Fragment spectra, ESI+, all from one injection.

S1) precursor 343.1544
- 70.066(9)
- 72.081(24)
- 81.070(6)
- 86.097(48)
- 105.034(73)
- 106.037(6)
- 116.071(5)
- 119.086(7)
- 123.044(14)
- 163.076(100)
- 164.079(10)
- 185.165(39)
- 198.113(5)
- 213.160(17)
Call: Low-mass fragments fit 123.044 C7H7O2+, 119.086 C9H11+, 86.097 C5H12N+, 81.070 C6H9+, 72.081 C4H10N+, 70.066 C4H8N+. RT = 157 s

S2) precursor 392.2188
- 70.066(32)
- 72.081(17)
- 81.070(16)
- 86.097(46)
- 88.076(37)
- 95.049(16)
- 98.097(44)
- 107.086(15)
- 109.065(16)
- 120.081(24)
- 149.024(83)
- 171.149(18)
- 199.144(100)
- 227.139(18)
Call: Ion formula probably C20H30N3O5+. (p = 0.56). RT = 153 s.
Peak formulas, by exact mass: 227.139 = C11H19N2O3+; 199.144 = C10H19N2O2+; 171.149 = C9H19N2O+; 149.024 = C8H5O3+; 120.081 = C8H10N+; 109.065 = C7H9O+; 107.086 = C8H11+; 98.097 = C6H12N+; 95.049 = C6H7O+; 88.076 = C4H10NO+; 86.097 = C5H12N+; 81.070 = C6H9+; 72.081 = C4H10N+; 70.066 = C4H8N+

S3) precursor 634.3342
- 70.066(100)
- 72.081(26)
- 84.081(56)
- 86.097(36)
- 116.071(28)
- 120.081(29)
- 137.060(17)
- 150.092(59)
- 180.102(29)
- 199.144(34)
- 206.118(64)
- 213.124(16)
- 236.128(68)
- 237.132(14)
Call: Tentative formulas, best first: C32H48N3O10+ 0.33. Low-mass fragments fit 150.092 C9H12NO+, 137.060 C8H9O2+, 120.081 C8H10N+, 116.071 C5H10NO2+, 86.097 C5H12N+, 84.081 C5H10N+, 72.081 C4H10N+, 70.066 C4H8N+. RT = 152 s

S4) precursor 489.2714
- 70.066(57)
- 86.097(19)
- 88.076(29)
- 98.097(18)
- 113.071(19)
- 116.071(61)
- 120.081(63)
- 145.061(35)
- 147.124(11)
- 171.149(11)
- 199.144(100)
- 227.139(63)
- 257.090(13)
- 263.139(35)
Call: Ion formula probably C25H37N4O6+. (p = 0.64). RT = 158 s.
Peak formulas, by exact mass: 263.139 = C14H19N2O3+; 257.090 = C11H15NO6+•; 227.139 = C11H19N2O3+; 199.144 = C10H19N2O2+; 171.149 = C9H19N2O+; 147.124 = C5H15N4O+; 145.061 = C5H9N2O3+; 120.081 = C8H10N+; 116.071 = C5H10NO2+; 113.071 = C5H9N2O+; 98.097 = C6H12N+; 88.076 = C4H10NO+; 86.097 = C5H12N+; 70.066 = C4H8N+

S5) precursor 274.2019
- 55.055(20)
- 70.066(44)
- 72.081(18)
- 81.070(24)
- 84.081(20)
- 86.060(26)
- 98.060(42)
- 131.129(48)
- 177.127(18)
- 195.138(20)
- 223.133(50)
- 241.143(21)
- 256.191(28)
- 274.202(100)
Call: Ion formula probably C14H28NO4+. A better scan would help confirm this. (p = 0.77). RT = 147 s.
Peak formulas, by exact mass: 274.202 = C14H28NO4+ precursor; 256.191 = C14H26NO3+; 195.138 = C12H19O2+; 177.127 = C12H17O+; 98.060 = C5H8NO+; 86.060 = C4H8NO+; 84.081 = C5H10N+; 81.070 = C6H9+; 72.081 = C4H10N+; 70.066 = C4H8N+; 55.055 = C4H7+

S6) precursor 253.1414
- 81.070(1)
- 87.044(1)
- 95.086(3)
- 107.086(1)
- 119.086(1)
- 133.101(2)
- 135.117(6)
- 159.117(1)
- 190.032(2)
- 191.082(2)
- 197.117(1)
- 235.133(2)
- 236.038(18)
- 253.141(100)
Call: Ion formula probably C12H22NaO4+. RT = 147 s

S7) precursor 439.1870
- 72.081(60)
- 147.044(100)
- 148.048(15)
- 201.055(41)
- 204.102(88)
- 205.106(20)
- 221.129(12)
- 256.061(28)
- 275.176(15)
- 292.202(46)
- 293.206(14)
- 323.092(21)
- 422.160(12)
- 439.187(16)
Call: Likely formula C24H26N2O6 ([M+H]+, ion C24H27N2O6+). A better scan would help confirm this. (p = 0.79). RT = 158 s.
Peak formulas, by exact mass: 439.187 = C24H27N2O6+ precursor; 422.160 = C24H24NO6+; 323.092 = C19H15O5+; 275.176 = C16H23N2O2+; 256.061 = C14H10NO4+; 221.129 = C12H17N2O2+; 204.102 = C12H14NO2+; 201.055 = C12H9O3+; 147.044 = C9H7O2+; 72.081 = C4H10N+

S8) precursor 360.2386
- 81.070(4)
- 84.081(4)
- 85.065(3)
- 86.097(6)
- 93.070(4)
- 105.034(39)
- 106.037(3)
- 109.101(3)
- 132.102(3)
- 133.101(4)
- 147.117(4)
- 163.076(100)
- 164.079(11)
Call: Ion formula probably C18H34NO6+. This spectrum alone may not be enough to confirm it. (p = 0.69). RT = 161 s.
Peak formulas, by exact mass: 163.076 = C10H11O2+; 147.117 = C11H15+; 105.034 = C7H5O+; 93.070 = C7H9+; 86.097 = C5H12N+

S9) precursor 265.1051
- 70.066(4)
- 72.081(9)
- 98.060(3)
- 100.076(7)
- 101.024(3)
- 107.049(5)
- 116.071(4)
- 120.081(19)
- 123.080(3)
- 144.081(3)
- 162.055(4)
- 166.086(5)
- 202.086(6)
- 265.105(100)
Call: Low-mass fragments fit 144.081 C10H10N+, 123.080 C8H11O+, 120.081 C8H10N+, 116.071 C5H10NO2+, 107.049 C7H7O+, 101.024 C4H5O3+, 100.076 C5H10NO+, 98.060 C5H8NO+, 72.081 C4H10N+, 70.066 C4H8N+. RT = 153 s

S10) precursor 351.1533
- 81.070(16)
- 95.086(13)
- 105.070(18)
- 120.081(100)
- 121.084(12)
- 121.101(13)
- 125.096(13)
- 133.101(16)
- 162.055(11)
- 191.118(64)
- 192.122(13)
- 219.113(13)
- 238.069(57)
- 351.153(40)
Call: Likely formula C15H24N2O6 ([M+Na]+, ion C15H24N2NaO6+). Another ion of the same compound would help confirm this. (p = 0.81). RT = 159 s.
Peak formulas, by exact mass: 351.153 = C15H24N2NaO6+ precursor; 238.069 = C9H13NNaO5+; 219.113 = C12H15N2O2+; 191.118 = C11H15N2O+; 162.055 = C9H8NO2+; 133.101 = C10H13+; 125.096 = C8H13O+; 120.081 = C8H10N+; 105.070 = C8H9+; 95.086 = C7H11+; 81.070 = C6H9+

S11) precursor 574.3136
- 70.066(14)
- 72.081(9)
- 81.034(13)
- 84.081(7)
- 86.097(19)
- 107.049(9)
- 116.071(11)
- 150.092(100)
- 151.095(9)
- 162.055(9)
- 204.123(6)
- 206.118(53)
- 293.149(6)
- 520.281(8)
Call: Tentative formulas, best first: C30H44N3O8+ 0.10. Low-mass fragments fit 150.092 C9H12NO+, 116.071 C5H10NO2+, 107.049 C7H7O+, 86.097 C5H12N+, 84.081 C5H10N+, 81.034 C5H5O+, 72.081 C4H10N+, 70.066 C4H8N+. RT = 151 s

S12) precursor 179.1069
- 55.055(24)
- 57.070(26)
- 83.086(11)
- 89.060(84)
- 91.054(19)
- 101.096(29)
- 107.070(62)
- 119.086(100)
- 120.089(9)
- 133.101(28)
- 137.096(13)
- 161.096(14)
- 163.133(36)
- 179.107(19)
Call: Likely formula C11H14O2 ([M+H]+, ion C11H15O2+). (p = 0.87). RT = 152 s.
Peak formulas, by exact mass: 179.107 = C11H15O2+ precursor; 161.096 = C11H13O+; 137.096 = C9H13O+; 133.101 = C10H13+; 119.086 = C9H11+; 91.054 = C7H7+; 83.086 = C6H11+; 57.070 = C4H9+; 55.055 = C4H7+

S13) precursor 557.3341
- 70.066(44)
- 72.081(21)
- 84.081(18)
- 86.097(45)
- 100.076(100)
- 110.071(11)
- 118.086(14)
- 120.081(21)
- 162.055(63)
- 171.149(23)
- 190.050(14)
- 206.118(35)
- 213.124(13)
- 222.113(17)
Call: Likely formula C30H44N4O6 ([M+H]+, ion C30H45N4O6+). Likely class: Phenols. (p = 0.76). RT = 148 s.
Peak formulas, by exact mass: 222.113 = C12H16NO3+; 213.124 = C10H17N2O3+; 206.118 = C12H16NO2+; 190.050 = C10H8NO3+; 171.149 = C9H19N2O+; 162.055 = C9H8NO2+; 120.081 = C8H10N+; 118.086 = C5H12NO2+; 110.071 = C5H8N3+; 100.076 = C5H10NO+; 86.097 = C5H12N+; 84.081 = C5H10N+; 72.081 = C4H10N+; 70.066 = C4H8N+

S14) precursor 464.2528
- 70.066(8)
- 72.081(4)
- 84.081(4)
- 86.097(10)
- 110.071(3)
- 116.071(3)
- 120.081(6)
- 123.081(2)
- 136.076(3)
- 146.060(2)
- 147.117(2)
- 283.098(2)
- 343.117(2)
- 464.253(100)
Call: Low-mass fragments fit 147.117 C11H15+, 136.076 C8H10NO+, 123.081 C8H11O+, 120.081 C8H10N+, 116.071 C5H10NO2+, 110.071 C5H8N3+, 86.097 C5H12N+, 84.081 C5H10N+, 72.081 C4H10N+, 70.066 C4H8N+. RT = 150 s

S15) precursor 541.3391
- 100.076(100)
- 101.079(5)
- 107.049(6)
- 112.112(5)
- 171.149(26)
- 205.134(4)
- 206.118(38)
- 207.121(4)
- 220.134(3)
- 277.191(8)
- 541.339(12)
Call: Ion formula probably C30H45N4O5+. Likely class: Phenols. (p = 0.84). RT = 154 s.
Peak formulas, by exact mass: 541.339 = C30H45N4O5+ precursor; 277.191 = C16H25N2O2+; 206.118 = C12H16NO2+; 205.134 = C12H17N2O+; 171.149 = C9H19N2O+; 112.112 = C7H14N+; 107.049 = C7H7O+; 100.076 = C5H10NO+

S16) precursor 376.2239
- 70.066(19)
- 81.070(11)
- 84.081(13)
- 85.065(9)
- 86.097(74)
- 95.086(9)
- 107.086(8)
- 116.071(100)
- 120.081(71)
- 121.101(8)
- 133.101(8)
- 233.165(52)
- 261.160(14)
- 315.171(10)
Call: [M+H]+ of C20H29N3O4; a weak lead is Leu-Phe-Pro, CC(C)CC(N)C(=O)NC(Cc1ccccc1)C(=O)N1CCCC1C(=O)O or something close to it. (p = 0.52). RT = 151 s.
Peak formulas, by exact mass: 315.171 = C18H23N2O3+; 261.160 = C15H21N2O2+; 233.165 = C14H21N2O+; 133.101 = C10H13+; 120.081 = C8H10N+; 116.071 = C5H10NO2+; 107.086 = C8H11+; 95.086 = C7H11+; 86.097 = C5H12N+; 85.065 = C5H9O+; 84.081 = C5H10N+; 81.070 = C6H9+; 70.066 = C4H8N+
Possible structures for C20H29N3O4 [M+H]+ (probability): Ile-Phe-Pro, CCC(C)C(N)C(=O)NC(Cc1ccccc1)C(=O)N1CCCC1C(=O)O, p=19%; Leu-Phe-Pro, CC(C)CC(N)C(=O)NC(Cc1ccccc1)C(=O)N1CCCC1C(=O)O, p=9%; Phe-Ile-Pro, CCC(C)C(NC(=O)C(N)Cc1ccccc1)C(=O)N1CCCC1C(=O)O, p=5%; something else, p=67%

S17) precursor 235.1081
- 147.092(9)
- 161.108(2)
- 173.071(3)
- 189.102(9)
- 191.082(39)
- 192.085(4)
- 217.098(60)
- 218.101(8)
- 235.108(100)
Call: [M+H]+ of C12H14N2O3; best candidate, uncertain: 4-(2-hydroxyethyl)-6,7-dimethyl-1H-quinoxaline-2,3-dione, Cc1cc2[nH]c(=O)c(=O)n(CCO)c2cc1C. (p = 0.56). RT = 158 s.
Peak formulas, by exact mass: 235.108 = C12H15N2O3+ precursor; 217.098 = C12H13N2O2+; 191.082 = C10H11N2O2+; 189.102 = C11H13N2O+; 173.071 = C10H9N2O+; 147.092 = C9H11N2+
Possible structures for C12H14N2O3 [M+H]+ (probability): 4-(2-hydroxyethyl)-6,7-dimethyl-1H-quinoxaline-2,3-dione, Cc1cc2[nH]c(=O)c(=O)n(CCO)c2cc1C, p=56%; something else, p=44%

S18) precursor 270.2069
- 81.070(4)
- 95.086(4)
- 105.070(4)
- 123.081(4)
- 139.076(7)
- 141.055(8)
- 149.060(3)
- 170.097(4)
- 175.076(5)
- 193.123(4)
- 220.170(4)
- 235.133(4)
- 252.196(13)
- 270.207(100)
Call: Ion formula probably C15H28NO3+. (p = 0.79). RT = 156 s.
Peak formulas, by exact mass: 270.207 = C15H28NO3+ precursor; 252.196 = C15H26NO2+; 220.170 = C14H22NO+; 193.123 = C12H17O2+; 141.055 = C7H9O3+; 139.076 = C8H11O2+; 123.081 = C8H11O+; 105.070 = C8H9+; 95.086 = C7H11+; 81.070 = C6H9+

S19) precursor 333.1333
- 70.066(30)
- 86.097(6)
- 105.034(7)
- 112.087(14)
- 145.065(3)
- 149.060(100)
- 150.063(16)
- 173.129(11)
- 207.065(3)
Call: Low-mass fragments fit 173.129 C8H17N2O2+, 112.087 C5H10N3+, 86.097 C5H12N+, 70.066 C4H8N+. RT = 150 s

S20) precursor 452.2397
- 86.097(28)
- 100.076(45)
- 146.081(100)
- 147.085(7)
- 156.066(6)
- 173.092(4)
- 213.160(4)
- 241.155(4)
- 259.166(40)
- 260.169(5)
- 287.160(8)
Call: Likely formula C22H33N3O7 ([M+H]+, ion C22H34N3O7+). Likely class: Carboxylic acids and derivatives. (p = 0.90). RT = 160 s.
Peak formulas, by exact mass: 287.160 = C13H23N2O5+; 259.166 = C12H23N2O4+; 213.160 = C11H21N2O2+; 156.066 = C7H10NO3+; 146.081 = C6H12NO3+; 100.076 = C5H10NO+; 86.097 = C5H12N+

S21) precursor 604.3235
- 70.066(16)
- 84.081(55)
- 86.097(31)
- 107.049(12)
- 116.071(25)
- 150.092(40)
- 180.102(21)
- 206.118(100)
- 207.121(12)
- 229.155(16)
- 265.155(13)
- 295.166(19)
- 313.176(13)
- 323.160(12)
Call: Tentative formulas, best first: C31H46N3O9+ 0.44. Low-mass fragments fit 150.092 C9H12NO+, 116.071 C5H10NO2+, 107.049 C7H7O+, 86.097 C5H12N+, 84.081 C5H10N+, 70.066 C4H8N+. RT = 149 s

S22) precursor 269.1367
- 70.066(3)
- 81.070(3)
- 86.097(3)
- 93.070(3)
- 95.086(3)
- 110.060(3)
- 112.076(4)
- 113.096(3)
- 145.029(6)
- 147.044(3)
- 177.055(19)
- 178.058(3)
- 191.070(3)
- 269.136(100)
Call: Low-mass fragments fit 113.096 C7H13O+, 112.076 C6H10NO+, 110.060 C6H8NO+, 95.086 C7H11+, 93.070 C7H9+, 86.097 C5H12N+, 81.070 C6H9+, 70.066 C4H8N+. RT = 147 s

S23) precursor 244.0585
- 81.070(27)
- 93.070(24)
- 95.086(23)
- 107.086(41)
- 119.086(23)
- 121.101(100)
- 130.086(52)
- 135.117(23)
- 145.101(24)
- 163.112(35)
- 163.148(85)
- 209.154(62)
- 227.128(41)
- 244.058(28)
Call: Composition C11H11NNaO4+; not identified further. Another ion of the same compound would help confirm this. Some main peaks are unassigned, so the spectrum may be mixed. RT = 156 s

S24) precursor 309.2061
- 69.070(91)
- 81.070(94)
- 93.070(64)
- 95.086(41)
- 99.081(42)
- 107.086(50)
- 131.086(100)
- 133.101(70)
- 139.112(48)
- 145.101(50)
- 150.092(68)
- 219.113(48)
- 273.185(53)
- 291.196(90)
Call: Mass differences fit H2O to 291.196, 2 H2O to 273.185. Low-mass fragments fit 145.101 C11H13+, 139.112 C9H15O+, 133.101 C10H13+, 131.086 C10H11+, 107.086 C8H11+, 99.081 C6H11O+, 95.086 C7H11+, 93.070 C7H9+, 81.070 C6H9+, 69.070 C5H9+. RT = 157 s

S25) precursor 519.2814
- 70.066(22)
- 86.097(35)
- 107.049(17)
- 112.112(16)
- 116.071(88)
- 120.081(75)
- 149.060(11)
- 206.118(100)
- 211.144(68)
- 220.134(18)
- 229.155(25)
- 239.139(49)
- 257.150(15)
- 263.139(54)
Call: Likely formula C26H38N4O7 ([M+H]+, ion C26H39N4O7+). Likely class: Carboxylic acids and derivatives. (p = 0.84). RT = 159 s.
Peak formulas, by exact mass: 263.139 = C14H19N2O3+; 257.150 = C12H21N2O4+; 239.139 = C12H19N2O3+; 229.155 = C11H21N2O3+; 220.134 = C13H18NO2+; 211.144 = C11H19N2O2+; 206.118 = C12H16NO2+; 149.060 = C9H9O2+; 120.081 = C8H10N+; 116.071 = C5H10NO2+; 112.112 = C7H14N+; 107.049 = C7H7O+; 86.097 = C5H12N+; 70.066 = C4H8N+

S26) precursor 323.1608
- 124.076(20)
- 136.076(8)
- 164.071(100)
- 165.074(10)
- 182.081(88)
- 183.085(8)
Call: Ion formula probably C16H23N2O5+. (p = 0.51). RT = 154 s.
Peak formulas, by exact mass: 182.081 = C9H12NO3+; 164.071 = C9H10NO2+; 136.076 = C8H10NO+; 124.076 = C7H10NO+

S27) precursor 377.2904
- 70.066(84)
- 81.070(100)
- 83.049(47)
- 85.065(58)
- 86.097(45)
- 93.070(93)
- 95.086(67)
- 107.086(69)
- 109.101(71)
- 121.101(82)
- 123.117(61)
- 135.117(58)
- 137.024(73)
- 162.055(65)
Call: Low-mass fragments fit 135.117 C10H15+, 123.117 C9H15+, 109.101 C8H13+, 107.086 C8H11+, 95.086 C7H11+, 93.070 C7H9+, 86.097 C5H12N+, 85.065 C5H9O+, 83.049 C5H7O+, 81.070 C6H9+, 70.066 C4H8N+. RT = 160 s

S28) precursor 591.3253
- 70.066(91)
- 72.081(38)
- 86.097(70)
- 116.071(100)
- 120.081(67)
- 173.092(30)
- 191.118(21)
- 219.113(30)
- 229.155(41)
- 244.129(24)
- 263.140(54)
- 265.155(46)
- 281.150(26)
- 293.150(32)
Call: Ion formula probably C26H47N4O11+. A better scan would help confirm this. (p = 0.72). RT = 157 s.
Peak formulas, by exact mass: 293.150 = C15H21N2O4+; 281.150 = C14H21N2O4+; 265.155 = C14H21N2O3+; 263.140 = C14H19N2O3+; 244.129 = C10H18N3O4+; 229.155 = C11H21N2O3+; 219.113 = C12H15N2O2+; 191.118 = C11H15N2O+; 173.092 = C7H13N2O3+; 120.081 = C8H10N+; 116.071 = C5H10NO2+; 86.097 = C5H12N+; 72.081 = C4H10N+; 70.066 = C4H8N+

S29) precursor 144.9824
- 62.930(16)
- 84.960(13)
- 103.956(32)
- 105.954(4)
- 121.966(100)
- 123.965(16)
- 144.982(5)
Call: Likely inorganic or metal-containing ion. (p = 0.80). RT = 147 s

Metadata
Species: Mus musculus
Mass spectrometer: Q Exactive
This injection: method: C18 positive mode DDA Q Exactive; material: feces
Study: Maternal Infant Mouse Antibiotics
Repository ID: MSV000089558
